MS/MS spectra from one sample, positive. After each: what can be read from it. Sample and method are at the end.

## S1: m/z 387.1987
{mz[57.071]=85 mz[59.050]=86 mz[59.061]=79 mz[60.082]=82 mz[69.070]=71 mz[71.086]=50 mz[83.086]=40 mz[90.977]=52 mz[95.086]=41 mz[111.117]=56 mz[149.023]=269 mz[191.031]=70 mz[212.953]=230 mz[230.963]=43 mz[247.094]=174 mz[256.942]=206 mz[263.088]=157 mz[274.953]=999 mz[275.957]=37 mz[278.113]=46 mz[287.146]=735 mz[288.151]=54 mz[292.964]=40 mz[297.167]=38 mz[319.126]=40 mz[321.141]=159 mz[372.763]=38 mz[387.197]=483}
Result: Small ions: 111.117 C8H15+, 71.086 C5H11+, 69.070 C5H9+. Retention 37.6 min.

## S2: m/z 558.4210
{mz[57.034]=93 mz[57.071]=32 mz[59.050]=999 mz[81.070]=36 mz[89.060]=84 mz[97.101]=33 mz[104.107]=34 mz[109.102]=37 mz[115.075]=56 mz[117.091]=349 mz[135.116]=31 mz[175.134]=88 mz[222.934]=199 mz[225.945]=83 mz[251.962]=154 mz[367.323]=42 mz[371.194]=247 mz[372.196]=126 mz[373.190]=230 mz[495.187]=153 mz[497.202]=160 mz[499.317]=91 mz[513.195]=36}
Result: Best structure, with high confidence: PPG (9), CC(O)COC(C)COC(C)COC(C)COC(C)COC(C)COC(C)COC(C)COC(C)CO (C27H56O10, [M+NH4]+). Class: Organooxygen compounds. This scan alone may not settle the call. (p = 0.91). Retention 37.5 min.
Assigned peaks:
m/z 57.034 C3H5O+
m/z 59.050 C3H7O+
m/z 89.060 C4H9O2+ (*COC(C)CO)
m/z 115.075 C6H11O2+
m/z 117.091 C6H13O2+
m/z 175.134 C9H19O3+
Candidates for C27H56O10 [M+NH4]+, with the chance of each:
PPG (9), CC(O)COC(C)COC(C)COC(C)COC(C)COC(C)COC(C)COC(C)COC(C)CO (0.91)
none of these (0.09)

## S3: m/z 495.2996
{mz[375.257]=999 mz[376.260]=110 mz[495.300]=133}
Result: Ranked ion formulas (unconfirmed): C25H43N4O4S+ 0.12. Retention 37.6 min.

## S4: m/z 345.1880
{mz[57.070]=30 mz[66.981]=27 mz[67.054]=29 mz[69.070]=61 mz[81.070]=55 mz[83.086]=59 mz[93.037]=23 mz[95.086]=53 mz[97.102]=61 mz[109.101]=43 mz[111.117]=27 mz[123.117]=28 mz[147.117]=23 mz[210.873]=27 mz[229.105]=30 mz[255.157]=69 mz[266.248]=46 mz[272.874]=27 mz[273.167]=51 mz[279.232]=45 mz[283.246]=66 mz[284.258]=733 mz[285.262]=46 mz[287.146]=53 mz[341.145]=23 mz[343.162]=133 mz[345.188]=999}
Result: Small ions: 109.101 C8H13+, 97.102 C7H13+, 95.086 C7H11+, 83.086 C6H11+, 81.070 C6H9+, 69.070 C5H9+. Retention 37.7 min.

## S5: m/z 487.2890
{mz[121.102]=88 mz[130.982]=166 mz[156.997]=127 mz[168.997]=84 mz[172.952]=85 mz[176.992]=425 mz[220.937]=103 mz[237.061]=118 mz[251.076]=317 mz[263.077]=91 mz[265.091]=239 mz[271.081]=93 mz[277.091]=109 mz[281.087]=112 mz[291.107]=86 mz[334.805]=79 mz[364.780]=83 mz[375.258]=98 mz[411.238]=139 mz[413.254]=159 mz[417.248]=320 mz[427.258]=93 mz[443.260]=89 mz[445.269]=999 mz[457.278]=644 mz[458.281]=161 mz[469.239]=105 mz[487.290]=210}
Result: Small ions: 121.102 C9H13+. Retention 37.7 min.

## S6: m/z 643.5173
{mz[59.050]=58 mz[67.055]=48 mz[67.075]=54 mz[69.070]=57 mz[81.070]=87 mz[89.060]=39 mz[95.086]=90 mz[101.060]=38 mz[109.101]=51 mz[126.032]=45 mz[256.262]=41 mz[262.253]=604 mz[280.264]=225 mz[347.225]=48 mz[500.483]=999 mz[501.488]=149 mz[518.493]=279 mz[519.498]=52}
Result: Tentatively CCCCCCCCCC=CCCC=CC(O)C(COP(=O)(O)CCN)NC(=O)CCCCCCCCCCCCCCC or a related isomer (C36H71N2O5P, [M+H]+). (p = 0.52). Retention 37.5 min.
Assigned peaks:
m/z 59.050 C3H7O+
m/z 67.055 C5H7+
m/z 69.070 C5H9+
m/z 81.070 C6H9+
m/z 95.086 C7H11+
m/z 109.101 C8H13+
m/z 126.032 C2H9NO3P+
m/z 262.253 C18H32N+
m/z 280.264 C18H34NO+
m/z 500.483 C34H62NO+ (C2H10NO4P lost)
Candidates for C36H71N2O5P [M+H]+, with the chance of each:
CCCCCCCCCC=CCCC=CC(O)C(COP(=O)(O)CCN)NC(=O)CCCCCCCCCCCCCCC (0.38)
none of these (0.62)

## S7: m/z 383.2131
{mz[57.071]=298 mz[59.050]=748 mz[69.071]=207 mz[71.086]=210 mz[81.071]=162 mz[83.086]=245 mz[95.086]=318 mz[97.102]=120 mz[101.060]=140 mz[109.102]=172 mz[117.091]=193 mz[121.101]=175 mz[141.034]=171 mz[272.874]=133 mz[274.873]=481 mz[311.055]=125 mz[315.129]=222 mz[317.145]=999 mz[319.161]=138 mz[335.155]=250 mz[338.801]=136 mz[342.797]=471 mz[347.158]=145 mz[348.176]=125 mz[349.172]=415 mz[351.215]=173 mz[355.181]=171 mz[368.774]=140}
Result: Losses from the precursor: H2O + NH3 to 348.176. Small ions: 121.101 C9H13+, 117.091 C6H13O2+, 109.102 C8H13+, 101.060 C5H9O2+, 97.102 C7H13+, 95.086 C7H11+, 83.086 C6H11+, 81.071 C6H9+, 71.086 C5H11+, 69.071 C5H9+. Retention 37.7 min.

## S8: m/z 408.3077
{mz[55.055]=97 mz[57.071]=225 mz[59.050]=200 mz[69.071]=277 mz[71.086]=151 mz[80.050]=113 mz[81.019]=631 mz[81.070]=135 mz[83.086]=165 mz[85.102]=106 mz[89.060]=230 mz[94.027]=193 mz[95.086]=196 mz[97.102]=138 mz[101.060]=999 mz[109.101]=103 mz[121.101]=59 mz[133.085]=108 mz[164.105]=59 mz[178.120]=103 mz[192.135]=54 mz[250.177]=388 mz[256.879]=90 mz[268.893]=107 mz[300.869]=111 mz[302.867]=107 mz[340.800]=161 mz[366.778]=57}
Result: Small ions: 121.101 C9H13+, 109.101 C8H13+, 101.060 C5H9O2+, 97.102 C7H13+, 95.086 C7H11+, 89.060 C4H9O2+, 85.102 C6H13+, 83.086 C6H11+, 81.070 C6H9+, 80.050 C5H6N+, 71.086 C5H11+, 69.071 C5H9+. Often a marker: 89.060 (polyethylene glycol unit); isomers are possible. Retention 37.6 min.

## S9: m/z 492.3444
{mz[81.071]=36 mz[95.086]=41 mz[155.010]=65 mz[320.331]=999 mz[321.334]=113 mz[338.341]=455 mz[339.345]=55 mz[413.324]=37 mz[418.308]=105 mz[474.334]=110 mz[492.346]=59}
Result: Composition C25H51NO6P+; not identified further. Retention 37.7 min.

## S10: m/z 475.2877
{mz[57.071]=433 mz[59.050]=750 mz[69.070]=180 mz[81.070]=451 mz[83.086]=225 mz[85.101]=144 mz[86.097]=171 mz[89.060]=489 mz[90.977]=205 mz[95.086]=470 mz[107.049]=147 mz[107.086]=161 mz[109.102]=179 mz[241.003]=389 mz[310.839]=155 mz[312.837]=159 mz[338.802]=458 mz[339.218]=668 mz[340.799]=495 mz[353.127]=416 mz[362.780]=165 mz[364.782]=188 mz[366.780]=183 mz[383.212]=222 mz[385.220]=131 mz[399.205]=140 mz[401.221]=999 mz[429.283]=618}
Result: Losses from the precursor: CH2O2 to 429.283. Small ions: 109.102 C8H13+, 107.086 C8H11+, 107.049 C7H7O+, 95.086 C7H11+, 89.060 C4H9O2+, 86.097 C5H12N+, 85.101 C6H13+, 83.086 C6H11+, 81.070 C6H9+, 69.070 C5H9+, 57.071 C4H9+. Often a marker: 89.060 (polyethylene glycol unit), 86.097 (leucine or isoleucine immonium); isomers are possible. Retention 37.6 min.

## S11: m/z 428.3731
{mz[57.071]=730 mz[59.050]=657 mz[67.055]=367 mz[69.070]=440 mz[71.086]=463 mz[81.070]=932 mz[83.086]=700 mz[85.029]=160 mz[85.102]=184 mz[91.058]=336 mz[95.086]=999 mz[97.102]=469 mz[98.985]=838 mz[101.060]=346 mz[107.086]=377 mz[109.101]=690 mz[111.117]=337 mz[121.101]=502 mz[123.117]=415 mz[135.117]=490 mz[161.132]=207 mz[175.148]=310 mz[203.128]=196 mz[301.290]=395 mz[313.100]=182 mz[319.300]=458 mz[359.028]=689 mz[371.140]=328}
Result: Ion C25H50NO4+, likely [M+NH4]+ of C25H46O4; structure open. (p = 0.98). Retention 37.6 min.
Assigned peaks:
m/z 57.071 C4H9+
m/z 59.050 C3H7O+
m/z 67.055 C5H7+
m/z 69.070 C5H9+
m/z 71.086 C5H11+
m/z 81.070 C6H9+
m/z 83.086 C6H11+
m/z 85.029 C4H5O2+
m/z 85.102 C6H13+
m/z 95.086 C7H11+
m/z 97.102 C7H13+
m/z 101.060 C5H9O2+
m/z 107.086 C8H11+
m/z 109.101 C8H13+
m/z 111.117 C8H15+
m/z 121.101 C9H13+
m/z 123.117 C9H15+
m/z 135.117 C10H15+
m/z 161.132 C12H17+
m/z 175.148 C13H19+
m/z 203.128 C10H19O4+
m/z 301.290 C22H37+ (C3H13NO4 lost)
m/z 319.300 C22H39O+ (C3H11NO3 lost)

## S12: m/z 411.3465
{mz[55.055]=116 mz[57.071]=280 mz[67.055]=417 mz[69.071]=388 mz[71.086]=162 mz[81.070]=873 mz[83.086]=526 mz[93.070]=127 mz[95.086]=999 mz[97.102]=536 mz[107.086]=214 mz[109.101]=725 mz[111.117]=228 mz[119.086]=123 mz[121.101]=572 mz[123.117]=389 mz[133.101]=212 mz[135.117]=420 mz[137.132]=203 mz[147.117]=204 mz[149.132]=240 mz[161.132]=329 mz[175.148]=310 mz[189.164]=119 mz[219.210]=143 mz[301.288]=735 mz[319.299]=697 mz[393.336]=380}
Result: Ion C25H47O4+, likely [M+H]+ of C25H46O4; structure open. Class: Glycerolipids. (p = 0.96). Retention 37.8 min.
Assigned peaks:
m/z 55.055 C4H7+
m/z 57.071 C4H9+
m/z 67.055 C5H7+
m/z 69.071 C5H9+
m/z 71.086 C5H11+
m/z 81.070 C6H9+
m/z 83.086 C6H11+
m/z 93.070 C7H9+
m/z 95.086 C7H11+
m/z 97.102 C7H13+
m/z 107.086 C8H11+
m/z 109.101 C8H13+
m/z 111.117 C8H15+
m/z 119.086 C9H11+
m/z 121.101 C9H13+
m/z 123.117 C9H15+
m/z 133.101 C10H13+
m/z 135.117 C10H15+
m/z 137.132 C10H17+
m/z 147.117 C11H15+
m/z 149.132 C11H17+
m/z 161.132 C12H17+
m/z 175.148 C13H19+
m/z 189.164 C14H21+

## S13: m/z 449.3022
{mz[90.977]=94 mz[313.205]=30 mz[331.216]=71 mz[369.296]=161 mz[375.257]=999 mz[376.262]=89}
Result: Composition C25H46KO4+; not identified further. This ion alone may not settle the call. Retention 37.7 min.

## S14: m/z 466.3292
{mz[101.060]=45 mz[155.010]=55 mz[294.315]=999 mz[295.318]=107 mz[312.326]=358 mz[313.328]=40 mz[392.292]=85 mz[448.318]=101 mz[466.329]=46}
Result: Composition C23H49NO6P+; not identified further. Retention 37.5 min.

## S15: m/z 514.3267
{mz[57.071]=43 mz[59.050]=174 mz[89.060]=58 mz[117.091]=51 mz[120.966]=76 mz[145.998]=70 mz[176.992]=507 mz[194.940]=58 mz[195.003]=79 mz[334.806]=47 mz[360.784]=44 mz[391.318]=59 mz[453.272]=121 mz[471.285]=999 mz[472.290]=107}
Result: Tentatively the lipid LPE O-20:2 (C25H50NO6P, [M+Na]+). (p = 0.70). Retention 37.7 min.
Assigned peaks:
m/z 57.071 C4H9+
m/z 59.050 C3H7O+
m/z 117.091 C6H13O2+
m/z 145.998 C2H6NNaO3P+
m/z 176.992 C3H7NaO5P+
m/z 195.003 C3H9NaO6P+
m/z 471.285 C23H45NaO6P+ (C2H5N lost)

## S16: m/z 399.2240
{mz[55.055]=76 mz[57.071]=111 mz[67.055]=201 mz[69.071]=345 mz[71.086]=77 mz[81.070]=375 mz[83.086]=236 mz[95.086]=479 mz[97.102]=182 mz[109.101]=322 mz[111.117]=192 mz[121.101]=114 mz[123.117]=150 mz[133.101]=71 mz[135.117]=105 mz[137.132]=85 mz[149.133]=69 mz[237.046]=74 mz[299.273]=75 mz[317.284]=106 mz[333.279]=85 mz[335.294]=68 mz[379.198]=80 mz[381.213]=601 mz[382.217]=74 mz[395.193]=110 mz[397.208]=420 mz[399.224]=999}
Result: Ion formula probably C17H35O10+. (p = 0.64). Retention 37.7 min.
Assigned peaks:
m/z 55.055 C4H7+
m/z 57.071 C4H9+
m/z 67.055 C5H7+
m/z 69.071 C5H9+
m/z 71.086 C5H11+
m/z 81.070 C6H9+
m/z 83.086 C6H11+
m/z 95.086 C7H11+
m/z 97.102 C7H13+
m/z 109.101 C8H13+
m/z 111.117 C8H15+
m/z 121.101 C9H13+
m/z 123.117 C9H15+
m/z 133.101 C10H13+
m/z 135.117 C10H15+
m/z 137.132 C10H17+
m/z 149.133 C11H17+
m/z 381.213 C17H33O9+ (H2O lost)
m/z 399.224 precursor

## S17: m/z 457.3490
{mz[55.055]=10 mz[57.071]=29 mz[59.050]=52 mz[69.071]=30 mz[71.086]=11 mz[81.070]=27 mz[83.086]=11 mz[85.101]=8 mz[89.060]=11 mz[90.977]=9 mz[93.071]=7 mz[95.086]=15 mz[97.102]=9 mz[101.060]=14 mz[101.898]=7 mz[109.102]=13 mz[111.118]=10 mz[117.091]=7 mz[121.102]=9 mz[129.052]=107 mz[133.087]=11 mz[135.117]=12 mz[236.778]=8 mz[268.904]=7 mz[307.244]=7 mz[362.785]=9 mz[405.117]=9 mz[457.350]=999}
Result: Ion formula probably C24H50NaO6+. (p = 0.61). Retention 37.7 min.
Assigned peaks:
m/z 55.055 C4H7+
m/z 57.071 C4H9+
m/z 59.050 C3H7O+
m/z 69.071 C5H9+
m/z 71.086 C5H11+
m/z 81.070 C6H9+
m/z 83.086 C6H11+
m/z 85.101 C6H13+
m/z 93.071 C7H9+
m/z 95.086 C7H11+
m/z 97.102 C7H13+
m/z 101.060 C5H9O2+
m/z 109.102 C8H13+
m/z 111.118 C8H15+
m/z 117.091 C6H13O2+
m/z 121.102 C9H13+
m/z 129.052 C4H10NaO3+
m/z 135.117 C10H15+
m/z 457.350 precursor

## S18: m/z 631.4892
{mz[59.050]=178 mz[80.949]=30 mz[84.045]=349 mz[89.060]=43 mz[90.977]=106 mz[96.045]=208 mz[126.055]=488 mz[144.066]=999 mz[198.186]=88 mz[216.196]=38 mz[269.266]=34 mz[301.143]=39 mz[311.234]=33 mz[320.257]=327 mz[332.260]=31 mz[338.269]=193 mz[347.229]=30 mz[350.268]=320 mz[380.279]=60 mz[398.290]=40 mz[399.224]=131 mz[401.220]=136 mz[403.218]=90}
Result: Small ions: 144.066 C6H10NO3+, 126.055 C6H8NO2+, 96.045 C5H6NO+, 84.045 C4H6NO+. Often a marker: 84.045 (glutamate or glutamine fragment); isomers are possible. Ranked ion formulas (unconfirmed): C34H67N2O8+ 0.48. Retention 37.6 min.

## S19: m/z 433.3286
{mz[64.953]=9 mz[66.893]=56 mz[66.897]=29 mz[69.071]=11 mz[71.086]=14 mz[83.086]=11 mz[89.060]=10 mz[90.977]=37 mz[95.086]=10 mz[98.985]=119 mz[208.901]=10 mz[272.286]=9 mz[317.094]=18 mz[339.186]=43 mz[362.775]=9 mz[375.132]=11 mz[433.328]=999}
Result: Composition C25H46NaO4+; not identified further. This ion alone may not settle the call. Retention 37.6 min.

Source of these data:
Organism or sample type: Vulcanidas insolatus
Instrument: Q Exactive
Preparation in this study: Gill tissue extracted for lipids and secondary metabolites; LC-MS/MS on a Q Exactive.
Run details: material: gill tissue
Project: Bathymodiolus comp
